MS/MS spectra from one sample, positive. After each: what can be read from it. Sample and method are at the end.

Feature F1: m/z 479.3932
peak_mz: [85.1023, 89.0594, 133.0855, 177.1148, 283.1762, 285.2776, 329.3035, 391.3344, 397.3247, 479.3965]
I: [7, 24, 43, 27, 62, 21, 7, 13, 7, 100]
assignment: ["C6H13+", null, null, null, "C12H27O7+ loss of C14H28", "C18H37O2+ loss of C8H18O5", "C20H41O3+ loss of C6H14O4", null, null, "C26H55O7+ precursor"]
Annotation?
C26H55O7+; most likely C26H54O7 as [M+H]+. No structure assigned. Class: Organooxygen compounds. Estimated probability 0.84. Retention 7.4 min.
Structure candidates for C26H54O7 [M+H]+, most likely first: 3,6,9,12,15,18-Hexaoxadotriacontan-1-ol, CCCCCCCCCCCCCCOCCOCCOCCOCCOCCOCCO (0.38); CCCCCCCCCCOCCOCCOCCOCCOCCOCCCCCCO (0.05); CCCCCCCCOCCOCCOCCOCCOCCOCCOCCCCCC (0.04); CCCCCCCOCCOCCOCCOCCOCCOCCOCCCCCCC (0.04); other (0.49)

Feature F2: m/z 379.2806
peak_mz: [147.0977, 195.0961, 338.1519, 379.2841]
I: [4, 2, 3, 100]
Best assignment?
Best ion formula, uncertain: C21H40NaO4+. This ion alone may not settle the call. Retention 7.4 min.

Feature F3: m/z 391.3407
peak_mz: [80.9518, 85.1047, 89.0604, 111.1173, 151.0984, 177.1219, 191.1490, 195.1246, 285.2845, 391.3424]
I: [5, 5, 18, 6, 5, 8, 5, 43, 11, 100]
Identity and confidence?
Best ion formula, uncertain: C22H47O5+. Retention 7.4 min.

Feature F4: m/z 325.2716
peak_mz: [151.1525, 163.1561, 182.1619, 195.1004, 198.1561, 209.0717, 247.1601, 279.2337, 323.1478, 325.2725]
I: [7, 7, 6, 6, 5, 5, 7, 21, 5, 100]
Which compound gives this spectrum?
Composition C20H37O3+; not identified further. This scan alone may not settle the call. Retention 7.5 min.

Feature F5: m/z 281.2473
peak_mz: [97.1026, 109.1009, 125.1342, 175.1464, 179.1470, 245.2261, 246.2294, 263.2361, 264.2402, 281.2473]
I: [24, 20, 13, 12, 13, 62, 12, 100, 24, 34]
assignment: [null, "C8H13+ loss of C10H20O2", null, null, null, "C18H29+ loss of 2 H2O", null, "C18H31O+ loss of H2O", null, "C18H33O2+ precursor"]
Identity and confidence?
Composition C18H33O2+; not identified further. This scan alone may not settle the call. Estimated probability 0.97. Retention 7.5 min.

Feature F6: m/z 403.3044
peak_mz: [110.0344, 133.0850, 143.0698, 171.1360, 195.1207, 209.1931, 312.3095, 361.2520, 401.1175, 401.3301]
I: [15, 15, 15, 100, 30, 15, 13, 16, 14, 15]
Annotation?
Composition C22H43O6+; not identified further. This scan alone may not settle the call. Some main peaks are unassigned, so the spectrum may be mixed. Retention 7.5 min.

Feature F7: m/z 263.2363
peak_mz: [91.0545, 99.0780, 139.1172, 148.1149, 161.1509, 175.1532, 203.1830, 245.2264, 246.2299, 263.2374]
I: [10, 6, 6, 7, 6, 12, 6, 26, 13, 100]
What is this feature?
C18H31O+; most likely C18H30O as [M+H]+. No structure assigned. Retention 7.5 min.

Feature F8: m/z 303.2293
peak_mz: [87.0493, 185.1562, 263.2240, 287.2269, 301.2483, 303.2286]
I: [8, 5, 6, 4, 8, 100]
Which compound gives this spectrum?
Composition C18H32NaO2+; not identified further. This ion alone may not settle the call. Retention 7.5 min.

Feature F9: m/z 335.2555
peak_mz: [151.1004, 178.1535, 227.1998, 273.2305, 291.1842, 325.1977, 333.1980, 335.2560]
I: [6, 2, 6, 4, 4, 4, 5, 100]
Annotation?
Best ion formula, uncertain: C21H35O3+. This scan alone may not settle the call. Retention 7.5 min.

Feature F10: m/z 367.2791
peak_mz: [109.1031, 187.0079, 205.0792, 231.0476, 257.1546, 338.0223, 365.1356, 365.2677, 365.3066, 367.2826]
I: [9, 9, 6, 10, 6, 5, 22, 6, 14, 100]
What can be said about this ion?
Composition C20H40NaO4+; not identified further. This ion alone may not settle the call. Retention 7.5 min.

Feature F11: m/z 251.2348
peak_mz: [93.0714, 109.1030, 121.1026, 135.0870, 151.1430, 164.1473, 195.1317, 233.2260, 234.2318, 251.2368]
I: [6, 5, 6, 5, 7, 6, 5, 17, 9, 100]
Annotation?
Composition C17H31O+; not identified further. This scan alone may not settle the call. Retention 7.5 min.

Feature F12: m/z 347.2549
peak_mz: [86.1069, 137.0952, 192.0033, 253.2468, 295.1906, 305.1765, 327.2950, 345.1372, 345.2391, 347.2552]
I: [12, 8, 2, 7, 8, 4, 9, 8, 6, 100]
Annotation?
Best ion formula, uncertain: C20H36NaO3+. This ion alone may not settle the call. Retention 7.5 min.

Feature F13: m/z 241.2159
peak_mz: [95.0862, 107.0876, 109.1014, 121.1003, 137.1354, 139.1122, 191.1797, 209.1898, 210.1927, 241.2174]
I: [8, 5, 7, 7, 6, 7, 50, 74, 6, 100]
assignment: ["C7H11+ loss of C8H18O2", null, "C8H13+ loss of C7H16O2", "C9H13+ loss of C6H16O2", null, "C9H15O+ loss of C6H14O", "C14H23+ loss of CH6O2", "C14H25O+ loss of CH4O", null, "C15H29O2+ precursor"]
What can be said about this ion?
Tentatively the lipid FA 14:1 methyl ester (C15H28O2, [M+H]+). Estimated probability 0.51. Retention 7.6 min.

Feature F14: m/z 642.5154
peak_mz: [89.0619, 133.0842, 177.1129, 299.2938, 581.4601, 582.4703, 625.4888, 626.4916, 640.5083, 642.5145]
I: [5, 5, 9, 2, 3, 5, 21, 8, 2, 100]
assignment: [null, null, "C8H17O4+", "C19H39O2+", "C31H65O9+ loss of C2H7NO", null, "C33H69O10+ loss of NH3", null, null, "C33H72NO10+ precursor"]
Identity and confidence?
C33H72NO10+; most likely C33H68O10 as [M+NH4]+. No structure assigned. Class: Organooxygen compounds. This scan alone may not settle the call. Estimated probability 0.88. Retention 7.6 min.
Structure candidates for C33H68O10 [M+NH4]+, most likely first: CCCCCCCCCCCCCCCOCCOCCOCCOCCOCCOCCOCCOCCOCCO (0.28); other (0.72)

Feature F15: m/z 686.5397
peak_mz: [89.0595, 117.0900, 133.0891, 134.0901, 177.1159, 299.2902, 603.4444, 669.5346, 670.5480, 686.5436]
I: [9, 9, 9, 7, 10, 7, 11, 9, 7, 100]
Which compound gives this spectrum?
Composition C35H76NO11+; not identified further. This scan alone may not settle the call. Retention 7.6 min.

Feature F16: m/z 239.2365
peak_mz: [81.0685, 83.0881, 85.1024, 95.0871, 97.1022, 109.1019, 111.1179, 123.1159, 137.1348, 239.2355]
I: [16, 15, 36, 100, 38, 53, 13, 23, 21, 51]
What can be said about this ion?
Composition C16H31O+; not identified further. This scan alone may not settle the call. Retention 7.6 min.

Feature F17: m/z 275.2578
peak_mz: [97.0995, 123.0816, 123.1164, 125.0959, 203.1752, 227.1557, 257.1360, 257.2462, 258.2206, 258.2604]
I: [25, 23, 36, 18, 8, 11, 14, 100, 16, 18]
assignment: [null, null, "C9H15+ loss of C7H20O3", "C8H13O+ loss of C8H22O2", null, null, null, "C16H33O2+ loss of H2O", null, null]
What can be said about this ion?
Best ion formula, uncertain: C16H35O3+. Estimated probability 0.73. Retention 7.6 min.
Structure candidates for C16H34O3 [M+H]+, most likely first: 6-(1-hydroxypentyl)undecane-5,7-diol, CCCCC(O)C(C(O)CCCC)C(O)CCCC (0.13); other (0.87)

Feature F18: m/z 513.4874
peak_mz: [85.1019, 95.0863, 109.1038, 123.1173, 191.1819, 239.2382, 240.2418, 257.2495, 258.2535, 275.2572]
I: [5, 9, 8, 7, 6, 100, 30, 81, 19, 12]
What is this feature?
Composition C32H65O4+; not identified further. Retention 7.6 min.

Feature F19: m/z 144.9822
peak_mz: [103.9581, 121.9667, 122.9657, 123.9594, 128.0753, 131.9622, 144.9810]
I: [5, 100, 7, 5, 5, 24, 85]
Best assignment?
Likely inorganic or metal-containing ion. Estimated probability 0.80. Retention 7.7 min.

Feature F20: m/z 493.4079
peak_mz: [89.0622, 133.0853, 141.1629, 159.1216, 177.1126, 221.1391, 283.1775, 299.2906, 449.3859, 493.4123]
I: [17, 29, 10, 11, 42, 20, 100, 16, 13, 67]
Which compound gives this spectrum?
Best ion formula, uncertain: C27H57O7+. This scan alone may not settle the call. Retention 7.7 min.

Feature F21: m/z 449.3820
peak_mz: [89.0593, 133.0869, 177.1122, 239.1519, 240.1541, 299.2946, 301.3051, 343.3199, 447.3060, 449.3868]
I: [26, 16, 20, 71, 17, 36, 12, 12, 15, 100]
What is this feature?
Best ion formula, uncertain: C25H53O6+. This scan alone may not settle the call. Retention 7.7 min.

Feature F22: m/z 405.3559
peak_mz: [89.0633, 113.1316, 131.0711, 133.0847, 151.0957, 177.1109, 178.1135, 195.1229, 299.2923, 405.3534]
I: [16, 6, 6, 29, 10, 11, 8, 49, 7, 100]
assignment: [null, "C8H17+", "C6H11O3+", null, "C6H15O4+", null, null, "C8H19O5+", "C19H39O2+ loss of C4H10O3", "C23H49O5+ precursor"]
What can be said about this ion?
C23H49O5+; most likely C23H48O5 as [M+H]+. No structure assigned. This scan alone may not settle the call. Estimated probability 0.82. Retention 7.8 min.
Structure candidates for C23H48O5 [M+H]+, most likely first: 2-[2-[2-(2-pentadecoxyethoxy)ethoxy]ethoxy]ethanol, CCCCCCCCCCCCCCCOCCOCCOCCOCCO (0.30); 1-[2-[2-[2-(2-heptoxyethoxy)ethoxy]ethoxy]ethoxy]octane, CCCCCCCCOCCOCCOCCOCCOCCCCCCC (0.04); 1-[2-[2-[2-(2-pentoxyethoxy)ethoxy]ethoxy]ethoxy]decane, CCCCCCCCCCOCCOCCOCCOCCOCCCCC (0.03); 2-[2-[2-(4-tridecoxybutoxy)ethoxy]ethoxy]ethanol, CCCCCCCCCCCCCOCCCCOCCOCCOCCO (0.03); 2-[2-[2-(2-pentadecan-8-yloxyethoxy)ethoxy]ethoxy]ethanol, CCCCCCCC(CCCCCCC)OCCOCCOCCOCCO (0.03); other (0.57)

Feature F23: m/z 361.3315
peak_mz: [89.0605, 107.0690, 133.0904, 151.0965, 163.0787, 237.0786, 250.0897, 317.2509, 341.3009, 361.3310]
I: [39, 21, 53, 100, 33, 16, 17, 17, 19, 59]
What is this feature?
C21H45O4+; most likely C21H44O4 as [M+H]+. No structure assigned. Retention 7.8 min.

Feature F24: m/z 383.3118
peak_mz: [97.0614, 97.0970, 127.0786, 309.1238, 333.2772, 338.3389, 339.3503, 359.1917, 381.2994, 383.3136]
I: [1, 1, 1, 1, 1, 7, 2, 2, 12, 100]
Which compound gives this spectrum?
Best ion formula, uncertain: C23H43O4+. This scan alone may not settle the call. Retention 7.8 min.

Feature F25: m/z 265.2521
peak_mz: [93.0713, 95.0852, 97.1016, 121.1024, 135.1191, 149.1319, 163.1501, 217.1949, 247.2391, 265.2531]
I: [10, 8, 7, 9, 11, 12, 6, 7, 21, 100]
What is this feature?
Composition C18H33O+; not identified further. This scan alone may not settle the call. Retention 7.8 min.

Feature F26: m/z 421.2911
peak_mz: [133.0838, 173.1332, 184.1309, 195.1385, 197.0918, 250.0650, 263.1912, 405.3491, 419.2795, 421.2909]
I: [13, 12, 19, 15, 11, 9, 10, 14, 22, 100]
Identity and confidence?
Composition C23H42NaO5+; not identified further. This ion alone may not settle the call. Retention 7.8 min.

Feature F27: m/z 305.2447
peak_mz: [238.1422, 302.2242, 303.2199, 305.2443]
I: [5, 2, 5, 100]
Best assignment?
Best ion formula, uncertain: C18H34NaO2+. Retention 7.8 min.

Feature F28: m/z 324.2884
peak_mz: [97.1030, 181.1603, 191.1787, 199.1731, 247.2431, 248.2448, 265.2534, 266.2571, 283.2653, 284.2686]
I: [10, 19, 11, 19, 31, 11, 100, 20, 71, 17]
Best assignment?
Composition C20H38NO2+; not identified further. This scan alone may not settle the call. Retention 7.8 min.

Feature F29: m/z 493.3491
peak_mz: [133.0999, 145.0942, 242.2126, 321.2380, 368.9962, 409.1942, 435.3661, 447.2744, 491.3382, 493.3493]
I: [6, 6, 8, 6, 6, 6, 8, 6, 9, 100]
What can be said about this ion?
Best ion formula, uncertain: C27H50NaO6+. This ion alone may not settle the call. Retention 7.8 min.

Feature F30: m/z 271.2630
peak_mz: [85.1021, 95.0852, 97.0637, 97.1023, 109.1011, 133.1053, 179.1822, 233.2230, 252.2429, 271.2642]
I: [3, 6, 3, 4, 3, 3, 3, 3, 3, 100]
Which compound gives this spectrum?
Best ion formula, uncertain: C17H35O2+. Retention 7.8 min.

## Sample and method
Species: Homo sapiens
Instrument: maXis
Preparation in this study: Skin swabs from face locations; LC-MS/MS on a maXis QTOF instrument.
Treatment: Colgate facial cleanser
Time: day 1, 24 hours after first use
Material: facial skin swab
Title: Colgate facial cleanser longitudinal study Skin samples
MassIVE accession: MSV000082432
